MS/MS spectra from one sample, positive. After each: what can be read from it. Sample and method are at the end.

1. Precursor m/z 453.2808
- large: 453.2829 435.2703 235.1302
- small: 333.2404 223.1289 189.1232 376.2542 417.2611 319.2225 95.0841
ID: Precursor loses H2O to 435.2703, 2 H2O to 417.2611. Ion formula probably C23H42NaO7+. Another ion of the same compound would help confirm this. Observed at 312 s.

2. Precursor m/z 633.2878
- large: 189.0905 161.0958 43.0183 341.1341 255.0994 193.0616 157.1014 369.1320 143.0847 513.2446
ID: Likely formula C31H46O12 ([M+Na]+, ion C31H46NaO12+). Likely class: Carboxylic acids and derivatives. This scan alone may not settle the call. Observed at 193 s.

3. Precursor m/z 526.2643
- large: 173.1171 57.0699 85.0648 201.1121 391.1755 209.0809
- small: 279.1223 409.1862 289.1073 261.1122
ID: Tentatively CC=C(C)C(=O)OC(c1cc(OC)c2c(c1)OCO2)C(C)OC(=O)C(C)(O)C(C)OC(=O)CC(C)C or a related isomer (C26H36O10, [M+NH4]+). Likely class: Benzodioxoles. Observed at 207 s.
Chance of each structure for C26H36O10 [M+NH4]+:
  0.08 CC=C(C)C(=O)OC(c1cc(OC)c2c(c1)OCO2)C(C)OC(=O)C(C)(O)C(C)OC(=O)C(C)CC
  0.05 CC=C(C)C(=O)OC(c1cc(OC)c2c(c1)OCO2)C(C)OC(=O)C(C)(O)C(C)OC(=O)CC(C)C
  0.87 something else

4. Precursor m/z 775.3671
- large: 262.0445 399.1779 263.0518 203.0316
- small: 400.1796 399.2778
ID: Ion formula probably C42H56NaO12+. Observed at 170 s.

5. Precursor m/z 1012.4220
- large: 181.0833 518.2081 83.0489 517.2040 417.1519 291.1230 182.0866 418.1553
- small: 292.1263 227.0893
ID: Ion formula probably C50H68NaO20+. What was isolated is the M+1 isotope of that ion. Observed at 184 s.

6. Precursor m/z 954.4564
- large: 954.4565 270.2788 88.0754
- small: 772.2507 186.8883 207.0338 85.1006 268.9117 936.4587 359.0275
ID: By mass alone: 88.0754 C4H10NO+, 85.1006 C6H13+. Formula: undetermined. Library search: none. Observed at 297 s.

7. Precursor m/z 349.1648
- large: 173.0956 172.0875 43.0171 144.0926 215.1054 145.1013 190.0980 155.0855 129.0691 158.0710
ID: Likely formula C19H24O6 ([M+H]+, ion C19H25O6+). Observed at 219 s.

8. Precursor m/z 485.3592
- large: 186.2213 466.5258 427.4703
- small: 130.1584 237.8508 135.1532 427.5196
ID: Ion formula probably C29H50NaO4+. Another ion of the same compound would help confirm this. Some main peaks are unassigned, so the spectrum may be mixed. Observed at 380 s.

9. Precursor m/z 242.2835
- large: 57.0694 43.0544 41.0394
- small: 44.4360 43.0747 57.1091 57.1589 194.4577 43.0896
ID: Ion formula C16H36N+; adduct and structure open. Likely class: Organonitrogen compounds. Observed at 313 s.

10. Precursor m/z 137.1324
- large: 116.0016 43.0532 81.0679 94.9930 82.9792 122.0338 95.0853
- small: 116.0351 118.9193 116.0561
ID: Precursor loses C3H6 to 95.0853. Ion formula probably C10H17+. Some main peaks are unassigned, so the spectrum may be mixed. Observed at 198 s.

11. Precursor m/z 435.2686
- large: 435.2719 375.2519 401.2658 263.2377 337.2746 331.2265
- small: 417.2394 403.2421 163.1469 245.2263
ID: Precursor loses CH4O to 403.2421. Ion formula probably C23H40NaO6+. This scan alone may not settle the call. Observed at 289 s.

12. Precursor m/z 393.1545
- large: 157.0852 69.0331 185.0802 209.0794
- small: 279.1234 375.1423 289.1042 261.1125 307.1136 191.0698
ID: Likely formula C20H24O8 ([M+H]+, ion C20H25O8+). Observed at 178 s.

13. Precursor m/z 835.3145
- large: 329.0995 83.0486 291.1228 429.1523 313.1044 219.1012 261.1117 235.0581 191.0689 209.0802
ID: Likely formula C21H26O8 ([2M+Na]+, ion C42H52NaO16+). Another ion of the same compound would help confirm this. Observed at 175 s.

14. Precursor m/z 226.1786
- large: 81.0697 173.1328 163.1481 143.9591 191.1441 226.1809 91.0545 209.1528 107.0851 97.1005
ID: Precursor loses NH3 to 209.1528. Ion formula probably C13H24NO2+. Observed at 297 s.
Chance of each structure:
  0.07 CC1(C)OC1CCC1=CCCC(C=O)C1 as [M+NH4]+
  0.05 NCC1(CC(=O)O)CCC2CCCCC2C1 as [M+H]+
  0.88 something else

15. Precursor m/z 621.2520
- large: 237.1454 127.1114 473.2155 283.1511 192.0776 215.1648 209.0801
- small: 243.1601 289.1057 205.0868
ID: Likely formula C29H42O13 ([M+Na]+, ion C29H42NaO13+). Likely class: Benzodioxoles. Observed at 240 s.

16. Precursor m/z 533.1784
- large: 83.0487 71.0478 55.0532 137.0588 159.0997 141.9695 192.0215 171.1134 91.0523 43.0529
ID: Likely formula C25H34O10 ([M+K]+, ion C25H34KO10+). Another ion of the same compound would help confirm this. Observed at 187 s.

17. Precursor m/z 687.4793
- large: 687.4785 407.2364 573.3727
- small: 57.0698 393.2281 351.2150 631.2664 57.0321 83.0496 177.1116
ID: By mass alone: 83.0496 C5H7O+, 57.0698 C4H9+. Formula: undetermined. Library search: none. Observed at 310 s.

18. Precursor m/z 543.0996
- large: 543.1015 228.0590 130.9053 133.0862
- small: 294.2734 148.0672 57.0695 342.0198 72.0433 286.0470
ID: By mass alone: 133.0862 C6H13O3+, 72.0433 C3H6NO+, 57.0695 C4H9+. Formula: undetermined. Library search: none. Observed at 381 s.

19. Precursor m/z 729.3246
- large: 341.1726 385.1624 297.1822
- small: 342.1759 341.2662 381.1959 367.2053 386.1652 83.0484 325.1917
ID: Formula: undetermined. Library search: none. Observed at 222 s.

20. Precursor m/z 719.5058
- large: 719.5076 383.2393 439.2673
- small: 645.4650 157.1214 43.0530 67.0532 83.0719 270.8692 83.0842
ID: Ion formula probably C40H72NaO9+. Another ion of the same compound would help confirm this. Observed at 365 s.

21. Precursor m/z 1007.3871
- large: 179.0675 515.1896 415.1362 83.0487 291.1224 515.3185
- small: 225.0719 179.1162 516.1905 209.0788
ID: Likely formula C25H32O10 ([2M+Na]+, ion C50H64NaO20+). Another ion of the same compound would help confirm this. Observed at 179 s.

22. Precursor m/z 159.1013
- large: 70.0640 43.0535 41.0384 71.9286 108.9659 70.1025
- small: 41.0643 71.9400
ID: By mass alone: 43.0535 C3H7+, 41.0384 C3H5+. Formula: undetermined. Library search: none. Observed at 186 s.

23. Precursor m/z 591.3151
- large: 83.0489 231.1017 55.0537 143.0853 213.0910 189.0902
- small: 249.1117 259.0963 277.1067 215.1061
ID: Ion formula probably C32H47O10+. Observed at 255 s.

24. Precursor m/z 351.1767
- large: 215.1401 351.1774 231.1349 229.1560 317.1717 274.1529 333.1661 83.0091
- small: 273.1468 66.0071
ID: Precursor loses H2O to 333.1661. Likely formula C17H28O6 ([M+Na]+, ion C17H28NaO6+). Observed at 276 s.

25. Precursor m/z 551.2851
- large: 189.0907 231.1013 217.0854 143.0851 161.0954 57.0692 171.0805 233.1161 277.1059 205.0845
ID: Likely formula C29H42O10 ([M+H]+, ion C29H43O10+). Observed at 194 s.
Chance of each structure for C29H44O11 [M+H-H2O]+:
  0.11 CCCCCCCC(=O)OC1C(O)C(C)=C2C1C(C)(OC(C)=O)CC(OC(=O)CCC)C1(O)C2OC(=O)C1(C)O
  0.89 something else

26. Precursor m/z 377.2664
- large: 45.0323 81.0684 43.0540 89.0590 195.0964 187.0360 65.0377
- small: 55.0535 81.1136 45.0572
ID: A weak lead: MG 18:2, C21H38O4, [M+Na]+. Another ion of the same compound would help confirm this. Observed at 243 s.

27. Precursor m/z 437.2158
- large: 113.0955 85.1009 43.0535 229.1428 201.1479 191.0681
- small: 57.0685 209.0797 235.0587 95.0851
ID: By mass alone: 95.0851 C7H11+, 85.1009 C6H13+, 43.0535 C3H7+. Formula: undetermined. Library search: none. Observed at 248 s.

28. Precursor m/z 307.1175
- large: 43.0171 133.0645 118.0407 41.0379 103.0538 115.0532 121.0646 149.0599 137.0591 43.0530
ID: Ion formula C16H19O6+; adduct and structure open. This scan alone may not settle the call. Observed at 175 s.

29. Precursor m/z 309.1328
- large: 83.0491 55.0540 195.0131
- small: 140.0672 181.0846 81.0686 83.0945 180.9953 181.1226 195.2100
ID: Likely formula C16H20O6 ([M+H]+, ion C16H21O6+). Observed at 287 s.

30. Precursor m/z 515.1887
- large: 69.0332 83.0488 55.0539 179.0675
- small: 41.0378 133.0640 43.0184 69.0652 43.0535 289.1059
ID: Likely formula C25H32O10 ([M+Na]+, ion C25H32NaO10+). This scan alone may not settle the call. Observed at 178 s.

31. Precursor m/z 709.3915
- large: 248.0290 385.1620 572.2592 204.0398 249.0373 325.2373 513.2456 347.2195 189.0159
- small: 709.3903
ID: Ion formula probably C39H58NaO10+. Observed at 366 s.

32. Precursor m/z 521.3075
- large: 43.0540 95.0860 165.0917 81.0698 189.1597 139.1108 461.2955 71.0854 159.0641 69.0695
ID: By mass alone: 95.0860 C7H11+, 81.0698 C6H9+, 71.0854 C5H11+, 69.0695 C5H9+, 43.0540 C3H7+. Formula candidates: C24H45N2O10+, score 0.12. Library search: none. Observed at 306 s.

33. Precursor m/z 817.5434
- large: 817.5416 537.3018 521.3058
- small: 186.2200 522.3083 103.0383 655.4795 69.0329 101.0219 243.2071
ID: Ion formula probably C45H78NaO11+. Observed at 353 s.

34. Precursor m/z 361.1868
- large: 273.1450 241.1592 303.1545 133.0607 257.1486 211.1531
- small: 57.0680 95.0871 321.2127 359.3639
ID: Formula candidates: C18H25N4O4+, score 0.10. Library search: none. Observed at 300 s.

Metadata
Species: Thapsia garganica
Preparation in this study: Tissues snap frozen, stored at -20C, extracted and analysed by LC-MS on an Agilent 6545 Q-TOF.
Data set: Thapsia Chemical Defense
Keywords: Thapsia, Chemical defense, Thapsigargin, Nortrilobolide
